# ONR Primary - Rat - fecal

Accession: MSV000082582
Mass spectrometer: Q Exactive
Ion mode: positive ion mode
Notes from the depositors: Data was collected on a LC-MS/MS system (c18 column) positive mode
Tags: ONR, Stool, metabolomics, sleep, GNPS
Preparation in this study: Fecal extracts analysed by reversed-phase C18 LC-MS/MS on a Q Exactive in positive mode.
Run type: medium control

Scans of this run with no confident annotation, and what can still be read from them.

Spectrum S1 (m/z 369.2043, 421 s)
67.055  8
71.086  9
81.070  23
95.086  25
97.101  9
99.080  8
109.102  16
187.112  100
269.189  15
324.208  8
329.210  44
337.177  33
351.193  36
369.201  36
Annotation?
Mass differences fit H2O to 351.193. Small ions: 109.102 C8H13+, 99.080 C6H11O+, 97.101 C7H13+, 95.086 C7H11+, 81.070 C6H9+, 71.086 C5H11+, 67.055 C5H7+. No confident formula. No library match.

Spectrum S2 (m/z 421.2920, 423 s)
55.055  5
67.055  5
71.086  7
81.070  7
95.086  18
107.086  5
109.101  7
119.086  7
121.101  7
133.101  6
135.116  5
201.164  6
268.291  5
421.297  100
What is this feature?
Small ions: 133.101 C10H13+, 121.101 C9H13+, 119.086 C9H11+, 109.101 C8H13+, 107.086 C8H11+, 95.086 C7H11+, 81.070 C6H9+, 71.086 C5H11+, 67.055 C5H7+. No confident formula. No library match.

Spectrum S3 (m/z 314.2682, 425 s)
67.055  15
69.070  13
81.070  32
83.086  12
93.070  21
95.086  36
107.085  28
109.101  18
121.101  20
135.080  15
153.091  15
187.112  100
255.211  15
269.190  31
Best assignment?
The ion is C18H36NO3+. Estimated probability 1.00.
Annotated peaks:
67.055 C5H7+
69.070 C5H9+
81.070 C6H9+
83.086 C6H11+
93.070 C7H9+
95.086 C7H11+
107.085 C8H11+
109.101 C8H13+
121.101 C9H13+
135.080 C9H11O+
153.091 C9H13O2+

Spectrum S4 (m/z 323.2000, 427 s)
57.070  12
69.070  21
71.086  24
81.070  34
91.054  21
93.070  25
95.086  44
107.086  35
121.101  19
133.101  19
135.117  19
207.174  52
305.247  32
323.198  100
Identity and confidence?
Tentative formulas, best first: C22H27O2+ (score 0.87, explains 90%). Under C22H27O2+: assigned ions: 207.174 C14H23O+, 135.117 C10H15+, 133.101 C10H13+, 121.101 C9H13+, 107.086 C8H11+, 95.086 C7H11+, 93.070 C7H9+, 91.054 C7H7+, 81.070 C6H9+, 71.086 C5H11+, 69.070 C5H9+, 57.070 C4H9+. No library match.

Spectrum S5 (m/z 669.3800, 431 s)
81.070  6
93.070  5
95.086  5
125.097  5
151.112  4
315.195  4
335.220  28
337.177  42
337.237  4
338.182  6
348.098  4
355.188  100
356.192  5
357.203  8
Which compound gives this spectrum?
Small ions: 95.086 C7H11+, 81.070 C6H9+. No confident formula. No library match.

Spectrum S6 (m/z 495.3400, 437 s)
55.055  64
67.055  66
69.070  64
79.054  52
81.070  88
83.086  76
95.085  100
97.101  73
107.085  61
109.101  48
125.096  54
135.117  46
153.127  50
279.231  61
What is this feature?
Small ions: 153.127 C10H17O+, 135.117 C10H15+, 125.096 C8H13O+, 109.101 C8H13+, 107.085 C8H11+, 97.101 C7H13+, 95.085 C7H11+, 83.086 C6H11+, 81.070 C6H9+, 79.054 C6H7+, 69.070 C5H9+, 67.055 C5H7+, 55.055 C4H7+. No confident formula. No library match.

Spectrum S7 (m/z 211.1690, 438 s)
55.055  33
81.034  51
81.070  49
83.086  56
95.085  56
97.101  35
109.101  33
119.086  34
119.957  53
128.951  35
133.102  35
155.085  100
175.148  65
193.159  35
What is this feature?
The ion is C13H23O2+. Estimated probability 1.00.
Annotated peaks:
55.055 C4H7+
81.034 C5H5O+
81.070 C6H9+
83.086 C6H11+
95.085 C7H11+
97.101 C7H13+
109.101 C8H13+
133.102 C10H13+
175.148 C13H19+
193.159 C13H21O+

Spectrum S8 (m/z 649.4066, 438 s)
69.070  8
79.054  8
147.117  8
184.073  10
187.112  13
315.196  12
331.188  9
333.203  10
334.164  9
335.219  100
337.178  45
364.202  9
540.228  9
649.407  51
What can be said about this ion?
Small ions: 147.117 C11H15+, 79.054 C6H7+, 69.070 C5H9+. Tentative formulas, best first: C38H58NaO7+ (score 0.25, explains 84%). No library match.

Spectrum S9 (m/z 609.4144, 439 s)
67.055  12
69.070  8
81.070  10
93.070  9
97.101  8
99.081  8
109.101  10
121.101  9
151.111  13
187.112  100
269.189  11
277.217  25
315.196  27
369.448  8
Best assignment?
Tentative formulas, best first: C38H57O6+ (score 0.55, explains 81%). Under C38H57O6+: fragment formulas: 315.196 C20H27O3+, 277.217 C18H29O2+, 269.189 C19H25O+, 187.112 C13H15O+, 151.111 C10H15O+, 121.101 C9H13+, 109.101 C8H13+, 99.081 C6H11O+, 97.101 C7H13+, 93.070 C7H9+, 81.070 C6H9+, 69.070 C5H9+, 67.055 C5H7+. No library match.

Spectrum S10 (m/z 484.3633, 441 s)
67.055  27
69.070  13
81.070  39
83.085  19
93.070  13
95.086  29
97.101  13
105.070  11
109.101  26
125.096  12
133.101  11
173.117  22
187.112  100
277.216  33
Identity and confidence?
Small ions: 173.117 C9H17O3+, 133.101 C10H13+, 125.096 C8H13O+, 109.101 C8H13+, 105.070 C8H9+, 97.101 C7H13+, 95.086 C7H11+, 93.070 C7H9+, 83.085 C6H11+, 81.070 C6H9+, 69.070 C5H9+, 67.055 C5H7+. Tentative formulas, best first: C27H50NO6+ (score 0.27, explains 86%). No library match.

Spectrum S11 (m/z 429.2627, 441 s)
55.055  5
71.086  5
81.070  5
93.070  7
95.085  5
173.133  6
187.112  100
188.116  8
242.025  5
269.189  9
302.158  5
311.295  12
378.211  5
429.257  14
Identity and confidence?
Tentative composition C26H37O5+. Estimated probability 0.79.
Annotated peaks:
55.055 C4H7+
71.086 C5H11+
81.070 C6H9+
93.070 C7H9+
95.085 C7H11+
173.133 C13H17+
187.112 C13H15O+
269.189 C19H25O+

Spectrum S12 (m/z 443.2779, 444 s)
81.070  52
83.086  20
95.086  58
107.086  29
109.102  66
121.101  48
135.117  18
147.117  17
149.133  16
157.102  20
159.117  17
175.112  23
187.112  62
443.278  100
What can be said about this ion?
Tentative composition C27H39O5+. Estimated probability 0.79.
Annotated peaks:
81.070 C6H9+
83.086 C6H11+
95.086 C7H11+
107.086 C8H11+
109.102 C8H13+
121.101 C9H13+
135.117 C10H15+
147.117 C11H15+
149.133 C11H17+
157.102 C12H13+
159.117 C12H15+
175.112 C12H15O+
187.112 C13H15O+
443.278 C27H39O5+ (precursor)

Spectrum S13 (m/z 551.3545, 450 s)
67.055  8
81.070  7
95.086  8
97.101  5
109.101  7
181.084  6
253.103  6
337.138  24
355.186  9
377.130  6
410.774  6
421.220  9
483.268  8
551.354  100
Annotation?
Small ions: 109.101 C8H13+, 97.101 C7H13+, 95.086 C7H11+, 81.070 C6H9+, 67.055 C5H7+. No confident formula. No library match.

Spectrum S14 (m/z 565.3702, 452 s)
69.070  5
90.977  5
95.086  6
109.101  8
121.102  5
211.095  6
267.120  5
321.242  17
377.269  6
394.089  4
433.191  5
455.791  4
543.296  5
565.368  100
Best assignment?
Tentative composition C30H54NaO8+.
Annotated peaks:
69.070 C5H9+
95.086 C7H11+
109.101 C8H13+
121.102 C9H13+
211.095 C9H16NaO4+
267.120 C12H20NaO5+
321.242 C20H33O3+
377.269 C23H37O4+
565.368 C30H54NaO8+ (precursor)

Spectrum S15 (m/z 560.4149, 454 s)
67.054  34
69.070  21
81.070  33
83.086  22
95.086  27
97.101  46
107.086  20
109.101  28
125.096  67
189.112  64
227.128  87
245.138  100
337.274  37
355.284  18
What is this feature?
Tentative composition C30H58NO8+.
Annotated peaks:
67.054 C5H7+
69.070 C5H9+
81.070 C6H9+
83.086 C6H11+
95.086 C7H11+
97.101 C7H13+
107.086 C8H11+
109.101 C8H13+
125.096 C8H13O+
189.112 C9H17O4+
227.128 C12H19O4+
245.138 C12H21O5+
337.274 C21H37O3+
355.284 C21H39O4+

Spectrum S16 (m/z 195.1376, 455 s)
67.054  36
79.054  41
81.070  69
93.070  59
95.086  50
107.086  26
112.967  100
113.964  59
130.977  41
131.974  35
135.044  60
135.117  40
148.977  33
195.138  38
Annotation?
The ion is C12H19O2+. Estimated probability 1.00.
Annotated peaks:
67.054 C5H7+
79.054 C6H7+
81.070 C6H9+
93.070 C7H9+
95.086 C7H11+
107.086 C8H11+
135.117 C10H15+
195.138 C12H19O2+ (precursor)

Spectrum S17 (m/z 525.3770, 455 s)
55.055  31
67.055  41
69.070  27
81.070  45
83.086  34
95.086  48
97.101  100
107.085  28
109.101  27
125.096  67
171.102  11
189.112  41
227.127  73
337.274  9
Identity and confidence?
Tentative composition C30H53O7+.
Annotated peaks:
55.055 C4H7+
67.055 C5H7+
69.070 C5H9+
81.070 C6H9+
83.086 C6H11+
95.086 C7H11+
97.101 C7H13+
107.085 C8H11+
109.101 C8H13+
125.096 C8H13O+
171.102 C9H15O3+
189.112 C9H17O4+
227.127 C12H19O4+
337.274 C21H37O3+

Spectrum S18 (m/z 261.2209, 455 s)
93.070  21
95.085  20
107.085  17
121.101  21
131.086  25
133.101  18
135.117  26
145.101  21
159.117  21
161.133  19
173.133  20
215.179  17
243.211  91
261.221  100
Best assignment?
Likely the lipid FA 18:3 (C18H30O2, [M+H-H2O]+). Estimated probability 0.74.
Annotated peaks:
93.070 C7H9+
95.085 C7H11+
107.085 C8H11+
121.101 C9H13+
131.086 C10H11+
133.101 C10H13+
135.117 C10H15+
145.101 C11H13+
159.117 C12H15+
161.133 C12H17+
173.133 C13H17+
215.179 C16H23+
243.211 C18H27+
261.221 C18H29O+ (precursor)

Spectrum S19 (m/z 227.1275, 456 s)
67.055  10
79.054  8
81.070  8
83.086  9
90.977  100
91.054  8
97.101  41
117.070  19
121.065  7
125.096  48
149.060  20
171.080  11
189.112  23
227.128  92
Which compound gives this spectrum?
The ion is C12H19O4+. Estimated probability 0.93.
Annotated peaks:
67.055 C5H7+
79.054 C6H7+
81.070 C6H9+
83.086 C6H11+
91.054 C7H7+
97.101 C7H13+
117.070 C9H9+
121.065 C8H9O+
125.096 C8H13O+
149.060 C9H9O2+
189.112 C9H17O4+
227.128 C12H19O4+ (precursor)

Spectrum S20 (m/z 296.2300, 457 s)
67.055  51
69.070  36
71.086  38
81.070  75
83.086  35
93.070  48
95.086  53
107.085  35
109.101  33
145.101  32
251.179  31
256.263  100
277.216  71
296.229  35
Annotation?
Small ions: 95.086 C7H11+, 93.070 C7H9+, 83.086 C6H11+, 81.070 C6H9+, 71.086 C5H11+, 69.070 C5H9+, 67.055 C5H7+. No confident formula. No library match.

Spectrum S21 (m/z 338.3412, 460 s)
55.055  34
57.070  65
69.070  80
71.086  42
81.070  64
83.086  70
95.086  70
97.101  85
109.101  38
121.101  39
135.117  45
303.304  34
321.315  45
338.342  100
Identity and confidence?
Ion C22H44NO+, likely [M+H]+ of C22H43NO; structure open. Estimated probability 0.93.
Annotated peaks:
55.055 C4H7+
57.070 C4H9+
69.070 C5H9+
71.086 C5H11+
81.070 C6H9+
83.086 C6H11+
95.086 C7H11+
97.101 C7H13+
109.101 C8H13+
121.101 C9H13+
135.117 C10H15+
303.304 C22H39+
321.315 C22H41O+
338.342 C22H44NO+ (precursor)

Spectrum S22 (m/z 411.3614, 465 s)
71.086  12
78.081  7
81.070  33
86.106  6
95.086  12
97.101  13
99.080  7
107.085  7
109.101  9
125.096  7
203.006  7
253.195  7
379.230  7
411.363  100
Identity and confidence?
Tentative composition C29H47O+. Estimated probability 0.88.
Annotated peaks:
71.086 C5H11+
81.070 C6H9+
95.086 C7H11+
97.101 C7H13+
99.080 C6H11O+
107.085 C8H11+
109.101 C8H13+
125.096 C8H13O+
253.195 C19H25+
411.363 C29H47O+ (precursor)

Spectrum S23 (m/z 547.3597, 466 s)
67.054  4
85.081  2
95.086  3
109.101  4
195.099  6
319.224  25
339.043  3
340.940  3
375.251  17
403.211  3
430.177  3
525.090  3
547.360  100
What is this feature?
Ion C30H52NaO7+, likely [M+Na]+ of C30H52O7; structure open. Estimated probability 0.90.
Annotated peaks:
67.054 C5H7+
95.086 C7H11+
109.101 C8H13+
195.099 C9H16NaO3+
319.224 C18H32NaO3+
375.251 C21H36NaO4+
547.360 C30H52NaO7+ (precursor)

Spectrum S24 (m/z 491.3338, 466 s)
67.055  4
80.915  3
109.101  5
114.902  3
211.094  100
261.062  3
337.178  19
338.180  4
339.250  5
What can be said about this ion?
Tentative formulas, best first: C27H48NaO6+ (score 0.10, explains 58%). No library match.

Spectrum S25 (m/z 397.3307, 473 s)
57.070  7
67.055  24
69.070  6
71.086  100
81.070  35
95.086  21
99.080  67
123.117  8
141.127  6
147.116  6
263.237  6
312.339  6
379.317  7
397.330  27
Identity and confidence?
The ion is C24H45O4+. Estimated probability 0.99.
Annotated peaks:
57.070 C4H9+
67.055 C5H7+
69.070 C5H9+
71.086 C5H11+
81.070 C6H9+
95.086 C7H11+
99.080 C6H11O+
123.117 C9H15+
141.127 C9H17O+
147.116 C11H15+
263.237 C18H31O+
397.330 C24H45O4+ (precursor)

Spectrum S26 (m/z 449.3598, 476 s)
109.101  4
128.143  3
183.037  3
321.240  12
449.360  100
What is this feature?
Tentative composition C26H50NaO4+. Estimated probability 0.54.
Annotated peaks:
109.101 C8H13+
321.240 C18H34NaO3+
449.360 C26H50NaO4+ (precursor)
Candidates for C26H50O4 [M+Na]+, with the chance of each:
0.28 Dioctyl sebacate, CCCCCCCCOC(=O)CCCCCCCCC(=O)OCCCCCCCC
0.72 something else

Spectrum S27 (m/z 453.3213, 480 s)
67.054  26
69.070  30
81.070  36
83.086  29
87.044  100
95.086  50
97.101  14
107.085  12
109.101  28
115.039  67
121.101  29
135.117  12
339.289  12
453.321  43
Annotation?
Tentative composition C26H45O6+.
Annotated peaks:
67.054 C5H7+
69.070 C5H9+
81.070 C6H9+
83.086 C6H11+
87.044 C4H7O2+
95.086 C7H11+
97.101 C7H13+
107.085 C8H11+
109.101 C8H13+
115.039 C5H7O3+
121.101 C9H13+
135.117 C10H15+
339.289 C21H39O3+
453.321 C26H45O6+ (precursor)

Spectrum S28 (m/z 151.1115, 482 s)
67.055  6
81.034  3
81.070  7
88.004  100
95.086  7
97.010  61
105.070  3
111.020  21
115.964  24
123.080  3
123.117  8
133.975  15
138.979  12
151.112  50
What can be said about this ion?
The ion is C10H15O+. Another ion of the same compound would help confirm this. Much of the strong signal is not assigned to this ion.

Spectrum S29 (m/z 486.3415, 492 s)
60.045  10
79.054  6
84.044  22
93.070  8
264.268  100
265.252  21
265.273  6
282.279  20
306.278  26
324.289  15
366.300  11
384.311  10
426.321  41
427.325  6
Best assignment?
Tentatively [(2S,3S,4R)-2-acetamido-3,4-diacetyloxyoctadecyl] acetate, CCCCCCCCCCCCCCC(OC(C)=O)C(OC(C)=O)C(COC(C)=O)NC(C)=O or a related isomer (C26H47NO7, [M+H]+). Estimated probability 0.51.
Annotated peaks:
60.045 C2H6NO+
79.054 C6H7+
84.044 C4H6NO+
93.070 C7H9+
264.268 C18H34N+
265.252 C18H33O+
282.279 C18H36NO+
306.278 C20H36NO+
324.289 C20H38NO2+
366.300 C22H40NO3+
384.311 C22H42NO4+
426.321 C24H44NO5+
Candidates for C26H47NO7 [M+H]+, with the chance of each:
0.32 [(2S,3S,4R)-2-acetamido-3,4-diacetyloxyoctadecyl] acetate, CCCCCCCCCCCCCCC(OC(C)=O)C(OC(C)=O)C(COC(C)=O)NC(C)=O
0.06 CC(=O)NC(COC(C)=O)C(OC(C)=O)C(CCCCCCCCCCCC(C)C)OC(C)=O (in silico)
0.62 something else
